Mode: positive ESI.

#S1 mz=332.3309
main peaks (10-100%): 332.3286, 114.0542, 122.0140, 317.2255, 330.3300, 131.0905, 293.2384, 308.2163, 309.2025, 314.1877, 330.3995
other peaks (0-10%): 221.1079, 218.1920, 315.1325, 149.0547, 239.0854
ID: Best ion formula, uncertain: C23H42N+. RT 7.3 min.

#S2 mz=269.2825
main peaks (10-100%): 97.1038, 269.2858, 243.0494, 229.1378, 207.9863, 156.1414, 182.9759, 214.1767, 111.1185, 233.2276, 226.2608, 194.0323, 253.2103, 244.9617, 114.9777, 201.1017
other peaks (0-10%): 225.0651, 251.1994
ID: Best ion formula, uncertain: C18H37O+. This scan alone may not settle the call. Some main peaks are unassigned, so the spectrum may be mixed. RT 7.3 min.

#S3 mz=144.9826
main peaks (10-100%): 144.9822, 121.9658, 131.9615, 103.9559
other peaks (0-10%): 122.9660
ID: Reads as inorganic or metal-containing ion. This scan alone may not settle the call. Confidence 0.75. RT 7.2 min.

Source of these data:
Instrument: maXis
Sample metadata: run type: blank; method: C18 reverse phase, ESI positive, maXis
Study: Children Saliva
Keywords: Saliva Childhood Caries Health
